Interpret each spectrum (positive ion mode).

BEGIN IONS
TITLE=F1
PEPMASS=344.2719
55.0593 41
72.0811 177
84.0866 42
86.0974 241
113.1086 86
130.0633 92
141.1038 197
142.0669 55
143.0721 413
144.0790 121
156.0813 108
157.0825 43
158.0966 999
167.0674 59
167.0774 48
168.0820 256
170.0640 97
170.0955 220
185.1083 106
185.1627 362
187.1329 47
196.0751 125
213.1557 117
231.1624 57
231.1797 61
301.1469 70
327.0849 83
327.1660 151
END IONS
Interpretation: Small ions: 158.0966 C11H12N+, 156.0813 C11H10N+, 113.1086 C6H13N2+, 86.0974 C5H12N+, 72.0811 C4H10N+. Observed at 13.8 min.

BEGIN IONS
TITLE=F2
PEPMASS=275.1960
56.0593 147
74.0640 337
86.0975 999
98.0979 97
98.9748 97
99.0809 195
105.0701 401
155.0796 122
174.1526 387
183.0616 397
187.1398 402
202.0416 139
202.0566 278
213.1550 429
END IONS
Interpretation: Ion formula probably C13H27N2O4+. Observed at 14.0 min.

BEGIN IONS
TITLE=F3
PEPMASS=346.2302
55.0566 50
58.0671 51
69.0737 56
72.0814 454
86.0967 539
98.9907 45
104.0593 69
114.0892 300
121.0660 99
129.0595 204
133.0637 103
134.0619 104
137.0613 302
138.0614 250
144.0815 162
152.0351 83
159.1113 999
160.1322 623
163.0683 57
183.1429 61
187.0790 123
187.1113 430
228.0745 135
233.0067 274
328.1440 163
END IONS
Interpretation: Small ions: 144.0815 C10H10N+, 121.0660 C8H9O+, 86.0967 C5H12N+, 72.0814 C4H10N+. Observed at 13.9 min.

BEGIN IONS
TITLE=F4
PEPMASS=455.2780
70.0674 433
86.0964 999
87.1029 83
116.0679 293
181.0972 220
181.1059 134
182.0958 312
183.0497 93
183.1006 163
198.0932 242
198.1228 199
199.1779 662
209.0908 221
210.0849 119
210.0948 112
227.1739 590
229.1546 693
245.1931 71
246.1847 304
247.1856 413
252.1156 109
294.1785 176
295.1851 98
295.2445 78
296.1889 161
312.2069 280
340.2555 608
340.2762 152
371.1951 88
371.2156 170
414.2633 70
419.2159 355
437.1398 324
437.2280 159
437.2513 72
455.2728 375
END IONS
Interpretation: Ion formula probably C22H37N4O6+. The selected precursor is its M+2 isotope peak. Observed at 13.8 min.

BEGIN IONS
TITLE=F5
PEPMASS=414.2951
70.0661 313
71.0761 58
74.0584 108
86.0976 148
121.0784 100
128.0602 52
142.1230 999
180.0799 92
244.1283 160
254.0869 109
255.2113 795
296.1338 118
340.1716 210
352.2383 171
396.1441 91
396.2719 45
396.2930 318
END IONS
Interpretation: Small ions: 86.0976 C5H12N+, 70.0661 C4H8N+. Observed at 13.9 min.

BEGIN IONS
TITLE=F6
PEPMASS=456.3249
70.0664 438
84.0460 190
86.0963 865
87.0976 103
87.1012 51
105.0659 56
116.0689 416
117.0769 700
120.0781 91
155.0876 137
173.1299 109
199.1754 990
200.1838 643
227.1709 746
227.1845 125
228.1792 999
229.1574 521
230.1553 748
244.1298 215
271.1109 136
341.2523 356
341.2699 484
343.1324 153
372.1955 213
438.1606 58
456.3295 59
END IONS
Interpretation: The ion is C23H43N4O5+. The selected precursor is its M+1 isotope peak. Observed at 13.9 min.

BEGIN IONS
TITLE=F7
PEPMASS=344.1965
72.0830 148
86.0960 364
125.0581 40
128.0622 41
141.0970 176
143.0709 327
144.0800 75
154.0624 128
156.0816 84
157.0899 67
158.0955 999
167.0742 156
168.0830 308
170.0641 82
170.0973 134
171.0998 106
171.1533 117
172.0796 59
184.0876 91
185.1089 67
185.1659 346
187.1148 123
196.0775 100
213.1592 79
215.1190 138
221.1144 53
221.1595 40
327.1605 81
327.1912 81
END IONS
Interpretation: Ion C19H26N3O3+, likely [M+H]+ of C19H25N3O3; structure open. Observed at 13.8 min.

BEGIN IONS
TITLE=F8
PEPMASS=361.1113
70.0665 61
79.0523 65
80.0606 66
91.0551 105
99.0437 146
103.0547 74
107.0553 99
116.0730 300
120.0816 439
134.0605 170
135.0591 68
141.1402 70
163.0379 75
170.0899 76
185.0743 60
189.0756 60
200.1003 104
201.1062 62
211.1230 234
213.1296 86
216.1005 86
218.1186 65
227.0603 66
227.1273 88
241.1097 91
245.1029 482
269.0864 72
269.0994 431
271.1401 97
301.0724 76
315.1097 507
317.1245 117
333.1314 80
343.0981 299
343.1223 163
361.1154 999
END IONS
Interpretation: Small ions: 120.0816 C8H10N+, 103.0547 C8H7+, 91.0551 C7H7+. Observed at 13.9 min.

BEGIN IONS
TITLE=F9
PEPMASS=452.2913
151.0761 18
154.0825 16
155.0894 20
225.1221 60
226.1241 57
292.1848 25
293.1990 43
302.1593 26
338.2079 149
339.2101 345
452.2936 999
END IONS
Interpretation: The ion is C21H40N4NaO5+. The selected precursor is its M+1 isotope peak. Observed at 13.8 min.

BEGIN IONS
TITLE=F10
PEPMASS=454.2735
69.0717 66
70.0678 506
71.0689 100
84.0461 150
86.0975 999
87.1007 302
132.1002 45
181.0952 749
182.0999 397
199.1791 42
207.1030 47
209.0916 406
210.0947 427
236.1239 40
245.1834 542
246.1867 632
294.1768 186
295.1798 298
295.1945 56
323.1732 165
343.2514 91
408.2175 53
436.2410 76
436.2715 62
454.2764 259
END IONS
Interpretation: Ion C22H37N4O6+, likely [M+H]+ of C22H36N4O6; structure open. The selected precursor is its M+1 isotope peak. (p = 0.71). Observed at 13.8 min.

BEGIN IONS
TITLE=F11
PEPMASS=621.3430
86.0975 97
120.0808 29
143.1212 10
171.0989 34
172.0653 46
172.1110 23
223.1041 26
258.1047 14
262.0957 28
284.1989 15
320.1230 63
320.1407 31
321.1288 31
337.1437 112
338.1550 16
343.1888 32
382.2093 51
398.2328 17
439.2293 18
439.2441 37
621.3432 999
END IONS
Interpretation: Small ions: 120.0808 C8H10N+, 86.0975 C5H12N+. Observed at 13.8 min.

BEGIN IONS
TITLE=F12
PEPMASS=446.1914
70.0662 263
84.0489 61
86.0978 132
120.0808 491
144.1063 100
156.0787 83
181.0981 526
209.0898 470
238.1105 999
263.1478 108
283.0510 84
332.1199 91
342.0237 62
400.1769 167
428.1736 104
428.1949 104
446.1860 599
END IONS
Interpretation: Small ions: 120.0808 C8H10N+, 86.0978 C5H12N+, 70.0662 C4H8N+. Observed at 13.8 min.

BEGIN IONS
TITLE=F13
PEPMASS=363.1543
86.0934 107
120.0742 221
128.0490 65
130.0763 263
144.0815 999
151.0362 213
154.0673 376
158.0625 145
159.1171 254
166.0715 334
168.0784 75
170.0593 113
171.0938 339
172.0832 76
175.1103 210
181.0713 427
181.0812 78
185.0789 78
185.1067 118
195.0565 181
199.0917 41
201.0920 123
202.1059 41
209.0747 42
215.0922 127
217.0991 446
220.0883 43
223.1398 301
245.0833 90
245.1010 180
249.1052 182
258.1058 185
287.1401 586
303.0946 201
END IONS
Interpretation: Losses from the precursor: C6H10O4 to 217.0991. Small ions: 159.1171 C12H15+, 144.0815 C10H10N+. Observed at 14.0 min.

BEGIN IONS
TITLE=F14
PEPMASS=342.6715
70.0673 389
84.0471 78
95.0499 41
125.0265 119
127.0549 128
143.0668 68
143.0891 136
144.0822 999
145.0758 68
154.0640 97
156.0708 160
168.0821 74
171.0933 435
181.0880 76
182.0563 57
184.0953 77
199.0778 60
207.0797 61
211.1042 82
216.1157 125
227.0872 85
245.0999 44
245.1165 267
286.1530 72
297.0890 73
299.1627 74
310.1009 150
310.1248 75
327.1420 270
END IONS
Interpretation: Small ions: 127.0549 C10H7+. Observed at 14.1 min.

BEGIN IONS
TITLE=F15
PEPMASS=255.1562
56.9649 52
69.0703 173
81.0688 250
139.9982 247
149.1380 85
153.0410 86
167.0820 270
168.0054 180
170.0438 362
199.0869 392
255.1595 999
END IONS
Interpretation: The ion is C12H24NaO4+. Another ion of the same compound would help confirm this. Observed at 13.8 min.

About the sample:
Source given for the study: vinegar
MS platform: Agilent 5977B,  TripleTOF5600
Sample metadata: material: commercial vinegar
Title: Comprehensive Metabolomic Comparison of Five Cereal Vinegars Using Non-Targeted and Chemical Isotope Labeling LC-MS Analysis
Keywords: GC-MS, LC-MS
MassIVE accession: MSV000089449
